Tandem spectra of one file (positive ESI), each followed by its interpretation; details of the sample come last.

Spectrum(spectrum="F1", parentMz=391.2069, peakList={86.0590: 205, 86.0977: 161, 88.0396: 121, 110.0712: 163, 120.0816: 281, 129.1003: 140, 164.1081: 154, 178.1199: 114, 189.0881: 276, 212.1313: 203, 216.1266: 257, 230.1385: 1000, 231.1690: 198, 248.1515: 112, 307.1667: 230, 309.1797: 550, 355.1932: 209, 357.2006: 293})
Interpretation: Likely formula C17H30N2O8 ([M+H]+, ion C17H31N2O8+). A better scan would help confirm this. Estimated probability 0.75. tR 2.2 min.
Peak formulas, by exact mass: 88.0396: C3H6NO2+; 120.0816: C8H10N+; 164.1081: C10H14NO+; 189.0881: C7H13N2O4+; 212.1313: C14H16N2+•; 230.1385: C11H20NO4+; 248.1515: C14H20N2O2+•; 307.1667: C16H23N2O4+ (CH8O4 lost); 309.1797: C16H25N2O4+ (CH6O4 lost)

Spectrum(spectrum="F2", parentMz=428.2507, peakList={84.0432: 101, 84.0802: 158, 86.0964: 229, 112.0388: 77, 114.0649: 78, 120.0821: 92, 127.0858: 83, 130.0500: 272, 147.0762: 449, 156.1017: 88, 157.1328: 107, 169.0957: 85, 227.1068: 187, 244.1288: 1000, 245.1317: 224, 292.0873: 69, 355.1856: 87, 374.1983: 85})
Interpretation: Best ion formula, uncertain: C19H34N5O6+. Estimated probability 0.61. tR 2.2 min.
Peak formulas, by exact mass: 84.0802: C5H10N+; 86.0964: C5H12N+; 112.0388: C5H6NO2+; 130.0500: C5H8NO3+; 147.0762: C5H11N2O3+; 156.1017: C8H14NO2+; 227.1068: C15H15O2+; 244.1288: C10H18N3O4+; 355.1856: C17H27N2O6+ (C2H7N3 lost)

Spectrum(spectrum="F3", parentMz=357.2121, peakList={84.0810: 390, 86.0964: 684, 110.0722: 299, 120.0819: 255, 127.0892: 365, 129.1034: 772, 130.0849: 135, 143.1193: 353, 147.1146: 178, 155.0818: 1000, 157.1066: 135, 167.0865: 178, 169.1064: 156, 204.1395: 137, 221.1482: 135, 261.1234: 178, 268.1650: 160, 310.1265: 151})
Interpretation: Best ion formula, uncertain: C16H29N4O5+. A better scan would help confirm this. Estimated probability 0.82. tR 2.2 min.
Peak formulas, by exact mass: 84.0810: C5H10N+; 86.0964: C5H12N+; 110.0722: C5H8N3+; 120.0819: C8H10N+; 155.0818: C7H11N2O2+; 167.0865: C13H11+; 204.1395: C13H18NO+; 261.1234: C14H17N2O3+ (C2H12N2O2 lost); 268.1650: C13H22N3O3+ (C3H7NO2 lost)

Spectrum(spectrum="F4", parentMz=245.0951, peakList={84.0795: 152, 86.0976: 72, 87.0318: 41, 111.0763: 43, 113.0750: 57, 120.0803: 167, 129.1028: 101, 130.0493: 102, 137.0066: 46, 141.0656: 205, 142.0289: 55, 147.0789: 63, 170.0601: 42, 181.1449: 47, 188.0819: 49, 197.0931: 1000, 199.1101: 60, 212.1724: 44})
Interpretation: Best ion formula, uncertain: C10H17N2O3S+. Estimated probability 0.67. tR 2.2 min.
Peak formulas, by exact mass: 120.0803: C8H10N+; 130.0493: C5H8NO3+; 137.0066: C7H5OS+; 141.0656: C6H9N2O2+; 197.0931: C9H13N2O3+ (CH4S lost)

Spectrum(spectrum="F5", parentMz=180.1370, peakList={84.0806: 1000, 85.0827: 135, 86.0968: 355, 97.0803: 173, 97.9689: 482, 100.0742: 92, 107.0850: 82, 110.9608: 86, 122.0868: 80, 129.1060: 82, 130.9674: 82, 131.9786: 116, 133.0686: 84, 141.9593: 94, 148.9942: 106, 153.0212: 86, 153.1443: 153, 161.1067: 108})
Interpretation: By mass alone: 107.0850 C8H11+, 86.0968 C5H12N+, 84.0806 C5H10N+. Commonly read as 86.0968 (leucine or isoleucine immonium), 84.0806 (lysine or pipecolate immonium), though other structures fit. tR 2.2 min.

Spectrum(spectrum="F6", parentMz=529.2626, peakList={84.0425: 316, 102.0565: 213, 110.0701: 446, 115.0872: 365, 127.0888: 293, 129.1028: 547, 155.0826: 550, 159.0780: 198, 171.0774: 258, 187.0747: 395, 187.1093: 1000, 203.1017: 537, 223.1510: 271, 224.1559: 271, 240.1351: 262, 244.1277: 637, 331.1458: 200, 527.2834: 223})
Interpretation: By mass alone: 115.0872 C5H11N2O+. tR 2.2 min.

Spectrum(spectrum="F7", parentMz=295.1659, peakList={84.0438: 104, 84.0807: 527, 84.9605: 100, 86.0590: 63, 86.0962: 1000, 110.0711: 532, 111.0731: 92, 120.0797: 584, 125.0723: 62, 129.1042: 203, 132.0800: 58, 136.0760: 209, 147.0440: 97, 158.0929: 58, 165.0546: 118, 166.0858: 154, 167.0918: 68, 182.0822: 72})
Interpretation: [M+H]+ of C15H22N2O4; probably H-Leu-Tyr-OH, CC(C)CC(N)C(=O)NC(Cc1ccc(O)cc1)C(=O)O or a near isomer. Class: Carboxylic acids and derivatives. Estimated probability 0.76. tR 2.2 min.
Peak formulas, by exact mass: 84.0438: C4H6NO+; 84.0807: C5H10N+; 86.0962: C5H12N+; 132.0800: C9H10N+; 136.0760: C8H10NO+; 147.0440: C9H7O2+; 165.0546: C9H9O3+; 166.0858: C9H12NO2+; 182.0822: C9H12NO3+
Candidates for C15H22N2O4 [M+H]+, with the chance of each: H-Leu-Tyr-OH, CC(C)CC(N)C(=O)NC(Cc1ccc(O)cc1)C(=O)O (12%); 2-(6-aminohexanoylamino)-3-(4-hydroxyphenyl)propanoic acid, NCCCCCC(=O)NC(Cc1ccc(O)cc1)C(=O)O (5%); not listed (83%)

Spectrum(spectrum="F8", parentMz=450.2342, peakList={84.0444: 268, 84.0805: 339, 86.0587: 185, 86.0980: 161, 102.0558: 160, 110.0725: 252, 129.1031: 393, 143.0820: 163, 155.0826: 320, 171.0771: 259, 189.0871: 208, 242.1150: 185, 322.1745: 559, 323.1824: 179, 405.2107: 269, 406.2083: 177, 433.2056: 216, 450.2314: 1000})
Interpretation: Likely formula C19H33N5O6 ([M+Na]+, ion C19H33N5NaO6+). Class: Polypeptides. This ion alone may not settle the call. Estimated probability 0.84. tR 2.2 min.
Peak formulas, by exact mass: 84.0444: C4H6NO+; 84.0805: C5H10N+; 102.0558: C4H8NO2+; 143.0820: C6H11N2O2+; 171.0771: C7H11N2O3+; 189.0871: C7H13N2O4+; 322.1745: C14H25N3NaO4+; 323.1824: C16H28NaO5+; 405.2107: C18H30N4NaO5+ (CH3NO lost); 433.2056: C19H30N4NaO6+ (NH3 lost); 450.2314: C19H33N5NaO6+ precursor

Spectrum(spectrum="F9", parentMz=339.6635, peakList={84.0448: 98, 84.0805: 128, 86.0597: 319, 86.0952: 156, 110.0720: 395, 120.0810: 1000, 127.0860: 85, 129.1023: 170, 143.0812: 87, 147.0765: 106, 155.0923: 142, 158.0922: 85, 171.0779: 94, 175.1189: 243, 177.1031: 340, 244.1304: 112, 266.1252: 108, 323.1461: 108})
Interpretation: By mass alone: 120.0810 C8H10N+, 86.0597 C4H8NO+, 84.0805 C5H10N+, 84.0448 C4H6NO+. Commonly read as 120.0810 (phenylalanine immonium), though other structures fit. tR 2.3 min.

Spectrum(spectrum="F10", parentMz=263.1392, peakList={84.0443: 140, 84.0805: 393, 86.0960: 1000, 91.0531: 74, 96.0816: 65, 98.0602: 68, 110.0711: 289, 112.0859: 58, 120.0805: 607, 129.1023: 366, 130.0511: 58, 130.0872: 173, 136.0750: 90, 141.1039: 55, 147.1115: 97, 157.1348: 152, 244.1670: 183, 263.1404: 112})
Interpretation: Likely formula C14H18N2O3 ([M+H]+, ion C14H19N2O3+). A better scan would help confirm this. Estimated probability 0.90. tR 2.3 min.
Peak formulas, by exact mass: 84.0443: C4H6NO+; 84.0805: C5H10N+; 86.0960: C5H12N+; 96.0816: C6H10N+; 98.0602: C5H8NO+; 120.0805: C8H10N+; 130.0872: C6H12NO2+; 136.0750: C8H10NO+; 263.1404: C14H19N2O3+ precursor

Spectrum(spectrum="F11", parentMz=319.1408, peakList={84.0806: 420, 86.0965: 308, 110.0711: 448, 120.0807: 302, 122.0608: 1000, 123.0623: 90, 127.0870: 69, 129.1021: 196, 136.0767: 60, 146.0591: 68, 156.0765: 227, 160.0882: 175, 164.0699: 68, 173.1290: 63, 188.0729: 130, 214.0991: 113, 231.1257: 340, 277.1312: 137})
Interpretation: Likely formula C15H18N4O4 ([M+H]+, ion C15H19N4O4+). Class: Carboxylic acids and derivatives. Estimated probability 0.78. tR 2.4 min.
Peak formulas, by exact mass: 84.0806: C5H10N+; 86.0965: C5H12N+; 110.0711: C5H8N3+; 120.0807: C8H10N+; 122.0608: C7H8NO+; 127.0870: C6H11N2O+; 136.0767: C8H10NO+; 156.0765: C6H10N3O2+; 160.0882: C11H12O+•; 164.0699: C9H10NO2+; 231.1257: C14H17NO2+•

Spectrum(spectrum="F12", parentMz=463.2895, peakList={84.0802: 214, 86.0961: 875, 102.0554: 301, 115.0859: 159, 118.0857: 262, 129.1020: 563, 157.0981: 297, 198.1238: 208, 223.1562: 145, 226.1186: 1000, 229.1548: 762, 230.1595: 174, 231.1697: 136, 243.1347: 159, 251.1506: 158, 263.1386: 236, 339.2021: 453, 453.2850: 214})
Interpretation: By mass alone: 118.0857 C5H12NO2+, 115.0859 C5H11N2O+, 102.0554 C4H8NO2+, 86.0961 C5H12N+, 84.0802 C5H10N+. Commonly read as 86.0961 (leucine or isoleucine immonium), 84.0802 (lysine or pipecolate immonium), though other structures fit. tR 2.6 min.

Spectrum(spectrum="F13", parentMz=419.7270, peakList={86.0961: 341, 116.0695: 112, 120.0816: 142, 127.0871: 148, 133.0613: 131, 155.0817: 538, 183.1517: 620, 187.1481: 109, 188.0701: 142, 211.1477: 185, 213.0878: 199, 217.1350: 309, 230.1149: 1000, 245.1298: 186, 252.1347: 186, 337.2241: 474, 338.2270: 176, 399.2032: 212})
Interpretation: By mass alone: 127.0871 C6H11N2O+, 120.0816 C8H10N+, 86.0961 C5H12N+. Commonly read as 86.0961 (leucine or isoleucine immonium), though other structures fit. tR 2.7 min.

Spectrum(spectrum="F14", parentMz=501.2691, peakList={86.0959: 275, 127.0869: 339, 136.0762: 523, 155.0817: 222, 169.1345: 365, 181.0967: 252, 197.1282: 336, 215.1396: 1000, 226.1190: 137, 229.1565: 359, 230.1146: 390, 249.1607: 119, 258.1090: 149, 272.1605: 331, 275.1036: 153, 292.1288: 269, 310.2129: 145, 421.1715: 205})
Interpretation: By mass alone: 169.1345 C9H17N2O+, 136.0762 C8H10NO+, 127.0869 C6H11N2O+, 86.0959 C5H12N+. Commonly read as 136.0762 (tyrosine immonium), 86.0959 (leucine or isoleucine immonium), though other structures fit. tR 2.7 min.

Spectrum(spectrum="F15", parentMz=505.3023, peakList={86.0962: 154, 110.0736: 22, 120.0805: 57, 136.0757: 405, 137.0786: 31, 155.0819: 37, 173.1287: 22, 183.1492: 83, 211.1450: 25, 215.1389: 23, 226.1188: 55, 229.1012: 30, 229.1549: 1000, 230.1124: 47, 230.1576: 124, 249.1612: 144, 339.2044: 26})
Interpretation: [M+H]+ of C26H40N4O6; a weak lead is CCC(C)C(NC(=O)C1CCCN1C(=O)C(NC(=O)C(N)Cc1ccc(O)cc1)C(C)CC)C(=O)O or something close to it. Estimated probability 0.53. tR 2.7 min.
Peak formulas, by exact mass: 86.0962: C5H12N+; 120.0805: C8H10N+; 136.0757: C8H10NO+; 183.1492: C10H19N2O+; 226.1188: C10H16N3O3+; 229.1549: C11H21N2O3+; 230.1124: C9H16N3O4+; 249.1612: C14H21N2O2+
Candidates for C26H40N4O6 [M+H]+, with the chance of each: CCC(C)C(NC(=O)C1CCCN1C(=O)C(NC(=O)C(N)Cc1ccc(O)cc1)C(C)CC)C(=O)O (38%); CCC(C)C(NC(=O)C1CCCN1C(=O)C(CC(C)C)NC(=O)C(N)Cc1ccc(O)cc1)C(=O)O (in silico) (3%); CCC(C)C(NC(=O)C(N)Cc1ccc(O)cc1)C(=O)N1CCCC1C(=O)NC(CC(C)C)C(=O)O (in silico) (3%); not listed (56%)

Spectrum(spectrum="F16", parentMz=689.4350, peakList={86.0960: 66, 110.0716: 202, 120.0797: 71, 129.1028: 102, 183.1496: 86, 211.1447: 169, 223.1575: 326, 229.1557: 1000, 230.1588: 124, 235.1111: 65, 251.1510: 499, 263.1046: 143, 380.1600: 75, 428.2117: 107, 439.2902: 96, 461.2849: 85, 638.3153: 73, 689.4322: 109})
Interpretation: Likely formula C34H56N8O7 ([M+H]+, ion C34H57N8O7+). Estimated probability 0.92. tR 2.8 min.
Peak formulas, by exact mass: 86.0960: C5H12N+; 110.0716: C5H8N3+; 183.1496: C10H19N2O+; 211.1447: C11H19N2O2+; 223.1575: C13H21NO2+•; 229.1557: C11H21N2O3+; 235.1111: C17H15O+; 251.1510: C12H19N4O2+; 428.2117: C16H28N8O6+•; 689.4322: C34H57N8O7+ precursor
Candidates for C34H56N8O7 [M+H]+, with the chance of each: CC(C)CC(NC(=O)C1CCCN1C(=O)C(CC(C)C)NC(=O)C1CCCN1C(=O)C(CC(C)C)NC(=O)C(N)Cc1cnc[nH]1)C(=O)O (28%); not listed (72%)

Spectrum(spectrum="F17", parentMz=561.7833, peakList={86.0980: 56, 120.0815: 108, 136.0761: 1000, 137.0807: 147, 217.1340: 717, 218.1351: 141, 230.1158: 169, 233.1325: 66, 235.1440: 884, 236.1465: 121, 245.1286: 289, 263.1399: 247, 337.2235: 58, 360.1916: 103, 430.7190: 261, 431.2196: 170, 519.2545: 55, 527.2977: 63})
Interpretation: By mass alone: 136.0761 C8H10NO+, 120.0815 C8H10N+. Commonly read as 136.0761 (tyrosine immonium), though other structures fit. tR 2.9 min.

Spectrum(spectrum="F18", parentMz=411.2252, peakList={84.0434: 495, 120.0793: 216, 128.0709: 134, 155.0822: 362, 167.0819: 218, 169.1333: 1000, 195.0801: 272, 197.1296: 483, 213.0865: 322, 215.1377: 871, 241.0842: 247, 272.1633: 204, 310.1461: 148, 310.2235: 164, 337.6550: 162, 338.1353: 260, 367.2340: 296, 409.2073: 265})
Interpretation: Best ion formula, uncertain: C19H31N4O6+. A better scan would help confirm this. Estimated probability 0.78. tR 3.0 min.
Peak formulas, by exact mass: 128.0709: C6H10NO2+; 155.0822: C7H11N2O2+; 167.0819: C8H11N2O2+; 169.1333: C9H17N2O+; 195.0801: C14H11O+; 197.1296: C10H17N2O2+; 213.0865: C9H13N2O4+; 338.1353: C15H20N3O6+ (C4H11N lost); 367.2340: C18H31N4O4+ (CO2 lost)

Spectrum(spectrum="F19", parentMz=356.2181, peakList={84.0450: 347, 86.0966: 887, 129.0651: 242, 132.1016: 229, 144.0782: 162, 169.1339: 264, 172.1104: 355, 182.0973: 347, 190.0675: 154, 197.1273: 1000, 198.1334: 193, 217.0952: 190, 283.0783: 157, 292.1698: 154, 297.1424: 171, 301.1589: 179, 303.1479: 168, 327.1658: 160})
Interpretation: Likely formula C17H29N3O5 ([M+H]+, ion C17H30N3O5+). Estimated probability 0.78. tR 3.0 min.
Peak formulas, by exact mass: 84.0450: C4H6NO+; 86.0966: C5H12N+; 129.0651: C5H9N2O2+; 132.1016: C6H14NO2+; 169.1339: C9H17N2O+; 182.0973: C13H12N+

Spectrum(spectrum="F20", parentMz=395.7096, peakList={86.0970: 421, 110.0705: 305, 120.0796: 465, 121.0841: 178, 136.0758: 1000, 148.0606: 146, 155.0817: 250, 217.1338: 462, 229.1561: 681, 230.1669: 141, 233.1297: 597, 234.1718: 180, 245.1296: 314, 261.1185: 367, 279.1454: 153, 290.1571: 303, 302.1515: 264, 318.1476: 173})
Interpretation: By mass alone: 110.0705 C5H8N3+, 86.0970 C5H12N+. Commonly read as 110.0705 (histidine immonium), 86.0970 (leucine or isoleucine immonium), though other structures fit. tR 3.0 min.

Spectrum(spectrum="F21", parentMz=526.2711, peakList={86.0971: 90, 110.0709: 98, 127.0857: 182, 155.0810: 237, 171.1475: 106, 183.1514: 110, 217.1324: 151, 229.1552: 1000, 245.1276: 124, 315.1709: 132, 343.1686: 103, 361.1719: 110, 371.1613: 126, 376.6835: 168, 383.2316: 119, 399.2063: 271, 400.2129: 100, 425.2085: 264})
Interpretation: By mass alone: 110.0709 C5H8N3+, 86.0971 C5H12N+. tR 3.0 min.

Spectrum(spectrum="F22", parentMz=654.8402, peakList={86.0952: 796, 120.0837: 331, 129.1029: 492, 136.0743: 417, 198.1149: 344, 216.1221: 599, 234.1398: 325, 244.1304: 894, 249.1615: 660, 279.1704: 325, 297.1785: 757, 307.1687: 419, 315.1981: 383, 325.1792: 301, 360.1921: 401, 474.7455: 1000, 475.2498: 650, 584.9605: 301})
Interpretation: No annotation. tR 3.0 min.

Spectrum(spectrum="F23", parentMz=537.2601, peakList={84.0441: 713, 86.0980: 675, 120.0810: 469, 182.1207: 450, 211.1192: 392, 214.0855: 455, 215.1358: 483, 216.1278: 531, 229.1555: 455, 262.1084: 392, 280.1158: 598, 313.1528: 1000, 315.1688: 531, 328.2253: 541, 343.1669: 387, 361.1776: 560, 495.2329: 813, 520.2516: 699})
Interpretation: By mass alone: 120.0810 C8H10N+, 84.0441 C4H6NO+. Commonly read as 120.0810 (phenylalanine immonium), 84.0441 (glutamate or glutamine fragment), though other structures fit. tR 3.0 min.

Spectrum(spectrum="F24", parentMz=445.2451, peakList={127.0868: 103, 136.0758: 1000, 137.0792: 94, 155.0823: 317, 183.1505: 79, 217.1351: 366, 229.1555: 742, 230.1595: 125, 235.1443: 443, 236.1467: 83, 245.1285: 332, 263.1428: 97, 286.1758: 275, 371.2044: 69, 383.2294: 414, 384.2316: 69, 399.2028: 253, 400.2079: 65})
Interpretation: Precursor loses C2H6O to 399.2028. tR 3.1 min.

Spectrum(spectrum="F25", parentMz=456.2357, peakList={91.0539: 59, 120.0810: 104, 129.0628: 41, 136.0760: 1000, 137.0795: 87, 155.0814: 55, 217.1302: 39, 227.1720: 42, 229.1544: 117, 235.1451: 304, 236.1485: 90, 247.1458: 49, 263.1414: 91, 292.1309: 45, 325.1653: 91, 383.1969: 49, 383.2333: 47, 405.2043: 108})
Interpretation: By mass alone: 136.0760 C8H10NO+, 120.0810 C8H10N+, 91.0539 C7H7+. Commonly read as 136.0760 (tyrosine immonium), though other structures fit. tR 3.1 min.

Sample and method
MS platform: maXis
Run type: medium control
Medium: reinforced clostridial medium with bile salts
Strain: Propionibacterium acnes HL038PA1
Extract: methanol
Method: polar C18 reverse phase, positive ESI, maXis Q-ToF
Time: 72 h anaerobic incubation
Data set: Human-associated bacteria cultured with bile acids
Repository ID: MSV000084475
